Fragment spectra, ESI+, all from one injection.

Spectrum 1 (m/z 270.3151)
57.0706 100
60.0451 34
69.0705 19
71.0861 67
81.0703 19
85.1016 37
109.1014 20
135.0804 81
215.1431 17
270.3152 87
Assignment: Tentative composition C18H40N+. Eluted at 595 s.

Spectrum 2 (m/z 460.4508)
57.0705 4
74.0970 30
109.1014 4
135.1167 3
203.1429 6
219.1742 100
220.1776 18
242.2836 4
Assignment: Tentative composition C31H58NO+. Likely class: Benzene and substituted derivatives. Eluted at 595 s.
Peak formulas, by exact mass: 219.1742: C15H23O+; 203.1429: C14H19O+; 74.0970: C4H12N+

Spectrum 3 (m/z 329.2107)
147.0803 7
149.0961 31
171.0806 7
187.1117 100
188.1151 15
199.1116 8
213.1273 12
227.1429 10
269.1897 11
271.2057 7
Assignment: Tentatively methyl 7-oxodehydroabietate, COC(=O)C1(C)CCCC2(C)c3ccc(C(C)C)cc3C(=O)CC12 or a related isomer (C21H28O3, [M+H]+). Likely class: Prenol lipids. Eluted at 595 s.
Peak formulas, by exact mass: 271.2057: C19H27O+ (loss of C2H2O2); 269.1897: C19H25O+ (loss of C2H4O2); 227.1429: C16H19O+; 213.1273: C15H17O+; 199.1116: C14H15O+; 187.1117: C13H15O+; 171.0806: C12H11O+; 149.0961: C10H13O+; 147.0803: C10H11O+
Candidates for C21H28O3 [M+H]+, with the chance of each: methyl 7-oxodehydroabietate, COC(=O)C1(C)CCCC2(C)c3ccc(C(C)C)cc3C(=O)CC12, p=0.30; COC(=O)C1(C)CCCC2(C)c3cc(O)c(C(C)C)cc3C=CC12, p=0.10; C=C(C)c1cc(O)cc2c1CCC1C(C)(C(=O)OC)CCCC21C, p=0.08; not listed, p=0.52

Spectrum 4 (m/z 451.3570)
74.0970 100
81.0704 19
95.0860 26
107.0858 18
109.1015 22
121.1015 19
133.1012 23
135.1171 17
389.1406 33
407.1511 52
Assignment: Composition C31H47O2+; not identified further. Eluted at 597 s.
Peak formulas, by exact mass: 135.1171: C10H15+; 109.1015: C8H13+; 107.0858: C8H11+; 95.0860: C7H11+; 81.0704: C6H9+

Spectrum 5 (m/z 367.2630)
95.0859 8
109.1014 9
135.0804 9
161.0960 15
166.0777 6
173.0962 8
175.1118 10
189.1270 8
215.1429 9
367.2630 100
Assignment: Tentative composition C25H35O2+. May be an in-source fragment. Eluted at 598 s.
Peak formulas, by exact mass: 367.2630: C25H35O2+ precursor; 215.1429: C15H19O+; 189.1270: C13H17O+; 175.1118: C12H15O+; 173.0962: C12H13O+; 166.0777: C13H10+•; 161.0960: C11H13O+; 135.0804: C9H11O+; 109.1014: C8H13+; 95.0859: C7H11+

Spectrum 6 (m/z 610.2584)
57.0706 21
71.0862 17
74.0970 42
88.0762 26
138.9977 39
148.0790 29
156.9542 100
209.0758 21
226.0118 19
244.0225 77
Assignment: Small ions: 88.0762 C4H10NO+, 74.0970 C4H12N+, 71.0862 C5H11+. Eluted at 600 s.

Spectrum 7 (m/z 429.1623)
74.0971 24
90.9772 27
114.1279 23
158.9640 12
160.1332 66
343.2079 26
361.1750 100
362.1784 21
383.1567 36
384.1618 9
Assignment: Losses from the precursor: CH2O2 to 383.1567. Small ions: 160.1332 C8H18NO2+, 114.1279 C7H16N+. Eluted at 601 s.

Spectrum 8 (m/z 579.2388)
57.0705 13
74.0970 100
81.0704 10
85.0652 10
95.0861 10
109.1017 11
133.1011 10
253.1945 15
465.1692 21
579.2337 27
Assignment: Small ions: 109.1017 C8H13+, 95.0861 C7H11+, 85.0652 C5H9O+, 81.0704 C6H9+, 74.0970 C4H12N+. Eluted at 604 s.

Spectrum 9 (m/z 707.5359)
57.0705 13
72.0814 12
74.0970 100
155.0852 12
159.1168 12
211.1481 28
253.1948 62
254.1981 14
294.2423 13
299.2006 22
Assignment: Small ions: 159.1168 C12H15+, 74.0970 C4H12N+, 72.0814 C4H10N+. Eluted at 605 s.

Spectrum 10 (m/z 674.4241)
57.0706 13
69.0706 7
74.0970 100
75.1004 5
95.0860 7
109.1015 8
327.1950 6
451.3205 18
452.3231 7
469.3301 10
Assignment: Small ions: 109.1015 C8H13+, 95.0860 C7H11+, 74.0970 C4H12N+. Eluted at 606 s.

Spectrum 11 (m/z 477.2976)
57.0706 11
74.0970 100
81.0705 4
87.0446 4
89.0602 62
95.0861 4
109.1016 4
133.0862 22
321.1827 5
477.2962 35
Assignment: Small ions: 89.0602 C4H9O2+, 74.0970 C4H12N+. Often a marker: 89.0602 (polyethylene glycol unit); isomers are possible. Eluted at 606 s.

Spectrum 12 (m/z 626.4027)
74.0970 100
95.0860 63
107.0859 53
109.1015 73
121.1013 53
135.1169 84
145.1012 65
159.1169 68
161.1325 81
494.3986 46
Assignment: Candidate ion formulas, none certain: C30H61NO10P+, score 0.49. Small ions: 161.1325 C12H17+, 159.1169 C12H15+, 145.1012 C11H13+, 135.1169 C10H15+, 109.1015 C8H13+, 107.0859 C8H11+, 95.0860 C7H11+, 74.0970 C4H12N+. Eluted at 608 s.

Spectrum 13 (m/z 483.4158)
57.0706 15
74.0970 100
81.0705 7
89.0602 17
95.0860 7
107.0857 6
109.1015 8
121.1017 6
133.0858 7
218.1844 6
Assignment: Candidate ion formulas, none certain: C28H55N2O4+, score 0.71. The first would be C28H54N2O4 as [M+H]+. Assuming C28H55N2O4+: fragments: 109.1015 C8H13+, 107.0857 C8H11+, 95.0860 C7H11+, 81.0705 C6H9+, 74.0970 C4H12N+, 57.0706 C4H9+. Eluted at 609 s.

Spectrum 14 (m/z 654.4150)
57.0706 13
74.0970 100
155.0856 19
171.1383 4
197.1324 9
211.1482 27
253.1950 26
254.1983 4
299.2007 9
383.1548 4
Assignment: Small ions: 155.0856 C12H11+, 74.0970 C4H12N+. Eluted at 610 s.

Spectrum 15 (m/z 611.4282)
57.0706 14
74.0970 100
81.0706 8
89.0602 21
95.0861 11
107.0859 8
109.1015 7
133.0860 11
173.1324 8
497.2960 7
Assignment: Small ions: 173.1324 C13H17+, 109.1015 C8H13+, 107.0859 C8H11+, 95.0861 C7H11+, 89.0602 C4H9O2+, 74.0970 C4H12N+. Often a marker: 89.0602 (polyethylene glycol unit); isomers are possible. Eluted at 610 s.

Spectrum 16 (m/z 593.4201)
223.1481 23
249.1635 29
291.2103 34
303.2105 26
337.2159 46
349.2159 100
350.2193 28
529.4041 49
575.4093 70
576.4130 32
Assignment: Tentative composition C38H57O5+. Eluted at 611 s.
Peak formulas, by exact mass: 575.4093: C38H55O4+ (loss of H2O); 529.4041: C37H53O2+ (loss of CH2O2 + H2O); 303.2105: C23H27+; 249.1635: C19H21+; 223.1481: C17H19+

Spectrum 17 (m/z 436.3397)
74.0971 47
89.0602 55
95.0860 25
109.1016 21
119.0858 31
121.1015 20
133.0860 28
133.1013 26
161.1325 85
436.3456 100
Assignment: Small ions: 161.1325 C12H17+, 119.0858 C9H11+, 109.1016 C8H13+, 95.0860 C7H11+, 89.0602 C4H9O2+, 74.0971 C4H12N+. Often a marker: 89.0602 (polyethylene glycol unit); isomers are possible. Eluted at 611 s.

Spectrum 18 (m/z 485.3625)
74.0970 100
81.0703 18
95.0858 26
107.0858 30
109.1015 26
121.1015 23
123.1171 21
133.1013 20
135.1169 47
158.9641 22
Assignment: Composition C31H49O4+; not identified further. Eluted at 616 s.
Peak formulas, by exact mass: 135.1169: C10H15+; 123.1171: C9H15+; 109.1015: C8H13+; 107.0858: C8H11+; 95.0858: C7H11+; 81.0703: C6H9+

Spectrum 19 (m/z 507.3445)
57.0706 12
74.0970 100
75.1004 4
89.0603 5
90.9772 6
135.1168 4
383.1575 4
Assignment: Composition C31H48NaO4+; not identified further. This ion alone may not settle the call. Much of the strong signal is not assigned to this ion. Eluted at 617 s.

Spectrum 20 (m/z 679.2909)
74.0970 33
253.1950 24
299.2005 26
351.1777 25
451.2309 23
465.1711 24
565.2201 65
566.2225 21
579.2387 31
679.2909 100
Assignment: Small ions: 74.0970 C4H12N+. Eluted at 617 s.

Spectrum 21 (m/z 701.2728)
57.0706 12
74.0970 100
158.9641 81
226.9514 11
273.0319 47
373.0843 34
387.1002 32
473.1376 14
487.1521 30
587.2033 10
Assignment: Small ions: 74.0970 C4H12N+. Eluted at 617 s.

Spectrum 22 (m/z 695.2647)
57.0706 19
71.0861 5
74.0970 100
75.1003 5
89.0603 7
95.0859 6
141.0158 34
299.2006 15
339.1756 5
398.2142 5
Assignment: Small ions: 95.0859 C7H11+, 89.0603 C4H9O2+, 74.0970 C4H12N+, 71.0861 C5H11+. Eluted at 618 s.

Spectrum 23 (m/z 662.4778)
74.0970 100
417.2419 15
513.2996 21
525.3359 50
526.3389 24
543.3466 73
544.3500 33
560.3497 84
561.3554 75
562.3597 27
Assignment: Tentative composition C42H64NO5+. This scan alone may not settle the call. Eluted at 618 s.

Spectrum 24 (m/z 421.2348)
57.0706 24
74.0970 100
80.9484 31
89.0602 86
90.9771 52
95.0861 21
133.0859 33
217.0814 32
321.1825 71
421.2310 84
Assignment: Small ions: 95.0861 C7H11+, 89.0602 C4H9O2+, 74.0970 C4H12N+. Often a marker: 89.0602 (polyethylene glycol unit); isomers are possible. Eluted at 620 s.

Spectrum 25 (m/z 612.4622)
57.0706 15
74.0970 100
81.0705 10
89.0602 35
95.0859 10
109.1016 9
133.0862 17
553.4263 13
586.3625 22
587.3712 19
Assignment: Tentative composition C38H62NO5+. Eluted at 620 s.
Peak formulas, by exact mass: 553.4263: C36H57O4+ (loss of C2H5NO); 109.1016: C8H13+; 95.0859: C7H11+; 81.0705: C6H9+; 74.0970: C4H12N+; 57.0706: C4H9+

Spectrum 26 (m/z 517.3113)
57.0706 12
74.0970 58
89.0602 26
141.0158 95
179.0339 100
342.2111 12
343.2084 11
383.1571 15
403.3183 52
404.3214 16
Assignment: Small ions: 89.0602 C4H9O2+, 74.0970 C4H12N+. Often a marker: 89.0602 (polyethylene glycol unit); isomers are possible. Eluted at 621 s.

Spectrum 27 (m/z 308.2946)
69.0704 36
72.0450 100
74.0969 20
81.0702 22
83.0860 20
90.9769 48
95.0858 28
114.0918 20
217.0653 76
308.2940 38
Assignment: C20H38NO+; most likely C20H37NO as [M+H]+. No structure assigned. Eluted at 622 s.
Peak formulas, by exact mass: 308.2940: C20H38NO+ precursor; 114.0918: C6H12NO+; 95.0858: C7H11+; 83.0860: C6H11+; 81.0702: C6H9+; 74.0969: C4H12N+; 72.0450: C3H6NO+; 69.0704: C5H9+

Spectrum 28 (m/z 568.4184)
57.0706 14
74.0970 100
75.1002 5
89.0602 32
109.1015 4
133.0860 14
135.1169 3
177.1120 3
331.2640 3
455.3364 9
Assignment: Candidate ion formulas, none certain: C30H59NNaO7+, score 0.11. Small ions: 89.0602 C4H9O2+, 74.0970 C4H12N+. Often a marker: 89.0602 (polyethylene glycol unit); isomers are possible. Eluted at 622 s.

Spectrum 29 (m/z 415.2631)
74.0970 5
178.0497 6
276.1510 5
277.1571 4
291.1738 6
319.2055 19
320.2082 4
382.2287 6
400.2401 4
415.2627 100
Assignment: Small ions: 74.0970 C4H12N+. Eluted at 622 s.

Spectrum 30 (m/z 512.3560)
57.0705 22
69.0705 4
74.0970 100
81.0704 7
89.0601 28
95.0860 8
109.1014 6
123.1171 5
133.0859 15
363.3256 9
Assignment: Candidate ion formulas, none certain: C26H51NNaO7+, score 0.12. Small ions: 109.1014 C8H13+, 95.0860 C7H11+, 89.0601 C4H9O2+, 81.0704 C6H9+, 74.0970 C4H12N+. Often a marker: 89.0601 (polyethylene glycol unit); isomers are possible. Eluted at 622 s.

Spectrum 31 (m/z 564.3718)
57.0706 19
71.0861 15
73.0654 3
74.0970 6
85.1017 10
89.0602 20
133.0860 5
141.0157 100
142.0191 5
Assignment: Candidate ion formulas, none certain: C26H55NNaO10+, score 0.52. The first would be C26H55NO10 as [M+Na]+. Assuming C26H55NNaO10+: fragments: 89.0602 C4H9O2+, 85.1017 C6H13+, 74.0970 C4H12N+, 71.0861 C5H11+, 57.0706 C4H9+. Eluted at 622 s.

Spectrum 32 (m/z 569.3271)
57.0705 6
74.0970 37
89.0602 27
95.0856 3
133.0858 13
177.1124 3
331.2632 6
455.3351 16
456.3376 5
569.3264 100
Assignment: Small ions: 95.0856 C7H11+, 89.0602 C4H9O2+, 74.0970 C4H12N+. Often a marker: 89.0602 (polyethylene glycol unit); isomers are possible. Eluted at 623 s.

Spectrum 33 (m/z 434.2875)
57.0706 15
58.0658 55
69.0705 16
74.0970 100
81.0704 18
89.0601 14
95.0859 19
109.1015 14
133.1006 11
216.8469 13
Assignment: Small ions: 109.1015 C8H13+, 95.0859 C7H11+, 89.0601 C4H9O2+, 81.0704 C6H9+, 74.0970 C4H12N+. Eluted at 623 s.

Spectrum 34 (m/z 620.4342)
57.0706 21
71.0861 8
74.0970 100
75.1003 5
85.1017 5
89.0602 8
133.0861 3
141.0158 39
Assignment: Candidate ion formulas, none certain: C30H63NNaO10+, score 0.09. Small ions: 89.0602 C4H9O2+, 74.0970 C4H12N+, 71.0861 C5H11+. Eluted at 623 s.

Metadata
Source given for the study: environmental samples
Mass spectrometer: Q Exactive HF
Preparation in this study: Soil extracts analysed by LC-MS/MS on a Q Exactive HF in positive mode.
This injection: material: forest soil; method: positive mode LC-MS/MS, Q Exactive HF; setting: forest
Title: Tuebingen Forest Soil Meta-Metabolome
